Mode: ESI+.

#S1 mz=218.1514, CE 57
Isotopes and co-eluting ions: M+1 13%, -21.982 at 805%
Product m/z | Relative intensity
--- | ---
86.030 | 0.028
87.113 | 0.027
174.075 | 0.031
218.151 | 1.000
The ion is C12H21NNaO+. This ion alone may not settle the call. Retention time: 7.8 min.

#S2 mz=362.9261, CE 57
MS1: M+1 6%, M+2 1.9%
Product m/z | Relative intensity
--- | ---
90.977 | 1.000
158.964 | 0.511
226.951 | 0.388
Likely inorganic or metal-containing ion. (p = 0.80). Retention time: 7.9 min.

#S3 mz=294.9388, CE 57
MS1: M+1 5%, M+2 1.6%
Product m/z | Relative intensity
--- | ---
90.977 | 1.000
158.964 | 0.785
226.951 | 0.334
Likely inorganic or metal-containing ion. (p = 0.80). Retention time: 7.9 min.

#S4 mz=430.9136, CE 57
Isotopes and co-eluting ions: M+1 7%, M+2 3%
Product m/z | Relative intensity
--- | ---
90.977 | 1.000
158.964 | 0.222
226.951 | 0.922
Likely inorganic or metal-containing ion. (p = 0.80). Retention time: 7.9 min.

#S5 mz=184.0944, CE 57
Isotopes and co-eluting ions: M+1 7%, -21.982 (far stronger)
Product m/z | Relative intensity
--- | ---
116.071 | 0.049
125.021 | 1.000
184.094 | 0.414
[M+Na]+ of C7H15NO3, probably Carnitine, C[N+](C)(C)CC(O)CC(=O)O. (p = 0.72). Retention time: 7.9 min.
Chance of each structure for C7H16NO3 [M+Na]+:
  Carnitine, C[N+](C)(C)CC(O)CC(=O)O, p=0.72
  none of these, p=0.28
Fragment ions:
  184.094 precursor
  125.021 C4H6NaO3+ loss of C3H9N
  116.071 C5H10NO2+ loss of C2H5NaO

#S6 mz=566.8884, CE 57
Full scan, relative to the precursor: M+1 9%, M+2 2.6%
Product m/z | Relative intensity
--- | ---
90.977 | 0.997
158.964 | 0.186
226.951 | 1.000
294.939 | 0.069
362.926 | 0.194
Likely inorganic or metal-containing ion. (p = 0.80). Retention time: 7.9 min.

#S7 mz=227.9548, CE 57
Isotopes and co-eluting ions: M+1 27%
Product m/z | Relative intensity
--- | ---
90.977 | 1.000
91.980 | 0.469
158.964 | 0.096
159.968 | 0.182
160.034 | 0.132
Likely inorganic or metal-containing ion. (p = 0.80). Retention time: 7.9 min.

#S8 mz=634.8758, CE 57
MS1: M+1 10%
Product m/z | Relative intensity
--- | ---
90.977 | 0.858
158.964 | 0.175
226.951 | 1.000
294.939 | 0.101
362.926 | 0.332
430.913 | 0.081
Likely inorganic or metal-containing ion. (p = 0.80). Retention time: 7.9 min.

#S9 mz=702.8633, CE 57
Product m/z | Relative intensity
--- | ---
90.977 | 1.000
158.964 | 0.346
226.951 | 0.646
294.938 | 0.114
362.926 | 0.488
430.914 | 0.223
Reads as salt cluster ion (C10H10O20Na11+). (p = 0.89). Retention time: 7.9 min.

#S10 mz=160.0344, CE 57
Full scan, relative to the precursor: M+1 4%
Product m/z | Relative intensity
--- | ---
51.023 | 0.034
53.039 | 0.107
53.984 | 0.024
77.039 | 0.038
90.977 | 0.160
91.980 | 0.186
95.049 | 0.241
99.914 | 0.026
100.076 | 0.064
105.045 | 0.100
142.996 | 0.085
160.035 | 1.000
Likely inorganic or metal-containing ion. A better scan would help confirm this. (p = 0.78). Retention time: 7.9 min.

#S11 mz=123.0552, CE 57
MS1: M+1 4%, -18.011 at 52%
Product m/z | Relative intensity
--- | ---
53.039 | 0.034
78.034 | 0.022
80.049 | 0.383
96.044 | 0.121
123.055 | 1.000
[M+H]+ of C6H6N2O, probably Nicotinamide, NC(=O)c1cccnc1. Likely class: Pyridines and derivatives. (p = 0.89). Retention time: 7.9 min.
Chance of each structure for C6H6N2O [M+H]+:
  Nicotinamide, NC(=O)c1cccnc1, p=0.89
  none of these, p=0.11
Fragment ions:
  123.055 precursor
  96.044 C5H6NO+ loss of HCN
  80.049 C5H6N+ loss of HNCO
  78.034 C5H4N+ loss of CH3NO
  53.039 C4H5+ loss of C2H2N2O

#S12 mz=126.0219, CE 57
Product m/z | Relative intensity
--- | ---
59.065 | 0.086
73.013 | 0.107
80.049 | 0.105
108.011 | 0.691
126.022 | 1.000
C2H8NO3S+; most likely C2H7NO3S as [M+H]+. No structure assigned. (p = 0.80) The spectrum may be mixed. Retention time: 7.9 min.
Chance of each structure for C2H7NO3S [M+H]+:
  Taurine, NCCS(=O)(=O)O, p=0.44
  none of these, p=0.56
Fragment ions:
  126.022 precursor
  108.011 C2H6NO2S+ loss of H2O

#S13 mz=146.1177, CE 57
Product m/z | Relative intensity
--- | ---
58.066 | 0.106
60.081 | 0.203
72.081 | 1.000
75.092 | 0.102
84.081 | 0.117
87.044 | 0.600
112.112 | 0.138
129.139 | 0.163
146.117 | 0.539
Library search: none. No confident formula. Neutral losses: C3H9N to 87.044. Small ions: 112.112 C7H14N+, 87.044 C4H7O2+, 84.081 C5H10N+, 75.092 C3H11N2+, 72.081 C4H10N+, 60.081 C3H10N+, 58.066 C3H8N+. The spectrum may be mixed. Retention time: 7.9 min.

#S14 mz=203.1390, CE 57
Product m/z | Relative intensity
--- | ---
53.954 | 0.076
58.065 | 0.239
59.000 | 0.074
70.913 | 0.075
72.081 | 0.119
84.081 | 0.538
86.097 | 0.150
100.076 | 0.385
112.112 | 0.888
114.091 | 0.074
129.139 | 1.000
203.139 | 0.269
[M+H]+ of C9H18N2O3; best candidate, uncertain: N-Acetylisoputreanine, CC(=O)NCCCNCCCC(=O)O. Likely class: Carboxylic acids and derivatives. (p = 0.54) The spectrum may be mixed. Retention time: 7.9 min.
Chance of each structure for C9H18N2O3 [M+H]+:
  N-Acetylisoputreanine, CC(=O)NCCCNCCCC(=O)O, p=0.54
  none of these, p=0.46
Fragment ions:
  203.139 precursor
  129.139 C7H17N2+ loss of C2H2O3
  114.091 C6H12NO+ loss of C3H7NO2
  112.112 C7H14N+ loss of C2H5NO3
  100.076 C5H10NO+ loss of C4H9NO2
  86.097 C5H12N+ loss of C4H7NO3
  84.081 C5H10N+ loss of C4H9NO3
  72.081 C4H10N+ loss of C5H9NO3
  58.065 C3H8N+ loss of C6H11NO3

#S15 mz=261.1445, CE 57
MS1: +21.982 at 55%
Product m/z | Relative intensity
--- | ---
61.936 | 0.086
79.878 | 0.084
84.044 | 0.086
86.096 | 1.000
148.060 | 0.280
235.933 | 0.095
Likely Leu-Glu, CC(C)CC(N)C(=O)NC(CCC(=O)O)C(=O)O or a close isomer (C11H20N2O5, [M+H]+). Likely class: Carboxylic acids and derivatives. (p = 0.86). Retention time: 7.9 min.
Chance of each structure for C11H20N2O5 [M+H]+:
  Leu-Glu, CC(C)CC(N)C(=O)NC(CCC(=O)O)C(=O)O, p=0.86
  none of these, p=0.14
Fragment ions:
  148.060 C5H10NO4+ loss of C6H11NO
  86.096 C5H12N+ loss of C6H9NO5
  84.044 C4H6NO+ loss of C7H15NO4

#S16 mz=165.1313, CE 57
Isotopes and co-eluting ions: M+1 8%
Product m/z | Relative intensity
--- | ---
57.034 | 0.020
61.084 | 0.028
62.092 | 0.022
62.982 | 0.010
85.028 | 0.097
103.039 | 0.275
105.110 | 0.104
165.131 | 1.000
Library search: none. No confident formula. Neutral losses: C2H4O2 to 105.110. Retention time: 7.9 min.

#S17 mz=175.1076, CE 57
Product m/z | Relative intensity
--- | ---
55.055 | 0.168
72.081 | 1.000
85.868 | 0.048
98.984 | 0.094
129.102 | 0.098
[M+H]+ of C7H14N2O3; a weak lead is val-gly, CC(C)C(N)C(=O)NCC(=O)O or something close to it. Likely class: Carboxylic acids and derivatives. (p = 0.62). Retention time: 7.9 min.
Chance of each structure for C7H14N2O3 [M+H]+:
  val-gly, CC(C)C(N)C(=O)NCC(=O)O, p=0.62
  Gly-Val, CC(C)C(NC(=O)CN)C(=O)O, p=0.04
  none of these, p=0.34
Fragment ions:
  129.102 C6H13N2O+ loss of CH2O2
  72.081 C4H10N+ loss of C3H5NO3
  55.055 C4H7+ loss of C3H8N2O3

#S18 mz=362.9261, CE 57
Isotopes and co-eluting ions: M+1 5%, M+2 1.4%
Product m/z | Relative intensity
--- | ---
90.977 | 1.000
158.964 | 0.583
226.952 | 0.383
Likely inorganic or metal-containing ion. (p = 0.80). Retention time: 7.9 min.

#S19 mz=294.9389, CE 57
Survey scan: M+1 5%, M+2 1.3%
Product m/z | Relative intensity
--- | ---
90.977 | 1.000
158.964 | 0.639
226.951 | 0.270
Likely inorganic or metal-containing ion. (p = 0.80). Retention time: 7.9 min.

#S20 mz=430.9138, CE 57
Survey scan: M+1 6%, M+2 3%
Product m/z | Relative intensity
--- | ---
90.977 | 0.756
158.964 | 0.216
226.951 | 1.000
Likely inorganic or metal-containing ion. (p = 0.80). Retention time: 7.9 min.

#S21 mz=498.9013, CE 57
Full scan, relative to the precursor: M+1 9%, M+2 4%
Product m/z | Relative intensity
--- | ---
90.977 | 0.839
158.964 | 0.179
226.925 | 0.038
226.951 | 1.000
Reads as salt cluster ion (C7H3O10F6Na6+). (p = 0.96). Retention time: 7.9 min.

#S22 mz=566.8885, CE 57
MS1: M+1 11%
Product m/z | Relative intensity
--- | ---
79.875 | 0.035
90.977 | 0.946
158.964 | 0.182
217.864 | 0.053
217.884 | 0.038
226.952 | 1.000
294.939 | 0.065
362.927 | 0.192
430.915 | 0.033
Likely inorganic or metal-containing ion. (p = 0.80). Retention time: 8.0 min.

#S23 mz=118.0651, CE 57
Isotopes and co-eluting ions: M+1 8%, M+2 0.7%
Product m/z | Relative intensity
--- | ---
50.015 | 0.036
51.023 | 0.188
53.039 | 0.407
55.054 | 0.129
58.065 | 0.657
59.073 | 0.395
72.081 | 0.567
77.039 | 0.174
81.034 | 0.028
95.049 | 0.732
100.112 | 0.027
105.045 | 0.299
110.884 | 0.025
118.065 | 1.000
The ion is C8H8N+. Retention time: 8.0 min.

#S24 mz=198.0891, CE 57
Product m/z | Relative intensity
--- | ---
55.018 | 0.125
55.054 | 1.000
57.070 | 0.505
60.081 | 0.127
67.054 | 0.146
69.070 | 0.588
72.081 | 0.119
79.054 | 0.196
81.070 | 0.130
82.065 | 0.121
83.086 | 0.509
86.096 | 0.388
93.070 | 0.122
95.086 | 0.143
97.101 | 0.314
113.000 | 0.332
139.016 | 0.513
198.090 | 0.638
Tentative composition C6H17NO4P+. This spectrum alone may not be enough to confirm it. (p = 0.83) The spectrum may be mixed. Retention time: 8.0 min.
Chance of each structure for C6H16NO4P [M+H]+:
  2-[hydroxy(methoxy)phosphoryl]oxyethyl-trimethylazanium, COP(=O)([O-])OCC[N+](C)(C)C, p=0.30
  none of these, p=0.70
Fragment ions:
  198.090 precursor
  139.016 C3H8O4P+ loss of C3H9N
  113.000 CH6O4P+ loss of C5H11N
  86.096 C5H12N+ loss of CH5O4P
  83.086 C6H11+ loss of H6NO4P
  82.065 C5H8N+ loss of CH9O4P
  81.070 C6H9+ loss of H8NO4P
  79.054 C6H7+ loss of H10NO4P
  72.081 C4H10N+ loss of C2H7O4P
  69.070 C5H9+ loss of CH8NO4P
  67.054 C5H7+ loss of CH10NO4P
  60.081 C3H10N+ loss of C3H7O4P
  57.070 C4H9+ loss of C2H8NO4P
  55.054 C4H7+ loss of C2H10NO4P
  55.018 C3H3O+ loss of C3H14NO3P

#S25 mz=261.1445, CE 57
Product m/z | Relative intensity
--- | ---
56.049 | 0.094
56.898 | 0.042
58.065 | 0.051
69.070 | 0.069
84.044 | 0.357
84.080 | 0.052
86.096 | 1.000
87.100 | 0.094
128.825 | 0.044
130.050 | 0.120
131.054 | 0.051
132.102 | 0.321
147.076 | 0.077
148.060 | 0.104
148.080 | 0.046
[M+H]+ of C11H20N2O5; a weak lead is gamma-Glutamylleucine, CC(C)CC(NC(=O)CCC(N)C(=O)O)C(=O)O or something close to it. Likely class: Carboxylic acids and derivatives. (p = 0.56) The spectrum may be mixed. Retention time: 8.0 min.
Chance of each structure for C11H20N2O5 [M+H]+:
  gamma-Glutamylleucine, CC(C)CC(NC(=O)CCC(N)C(=O)O)C(=O)O, p=0.56
  gamma-Glu-Ile, CCC(C)C(NC(=O)CCC(N)C(=O)O)C(=O)O, p=0.15
  2-[[(4S)-4-amino-4-carboxybutanoyl]amino]hexanoic acid, CCCCC(NC(=O)CCC(N)C(=O)O)C(=O)O, p=0.08
  none of these, p=0.21
Fragment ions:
  148.060 C5H10NO4+ loss of C6H11NO
  147.076 C5H11N2O3+ loss of C6H10O2
  132.102 C6H14NO2+ loss of C5H7NO3
  130.050 C5H8NO3+ loss of C6H13NO2
  86.096 C5H12N+ loss of C6H9NO5
  84.080 C5H10N+ loss of C6H11NO5
  84.044 C4H6NO+ loss of C7H15NO4
  69.070 C5H9+ loss of C6H12N2O5
  58.065 C3H8N+
  56.049 C3H6N+

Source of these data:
Sample origin: Homo sapiens; Rickettsia parkeri
Mass spectrometer: Thermo Q Exactive HF hybrid Orbitrap
Study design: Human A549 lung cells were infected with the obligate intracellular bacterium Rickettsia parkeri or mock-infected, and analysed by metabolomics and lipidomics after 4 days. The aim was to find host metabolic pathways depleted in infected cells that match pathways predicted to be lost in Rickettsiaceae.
Sample: time: 4 days; material: A549 cells; strain: A549; treatment: Rickettsia parkeri infection; genotype: Rickettsia parkeri & human
Title: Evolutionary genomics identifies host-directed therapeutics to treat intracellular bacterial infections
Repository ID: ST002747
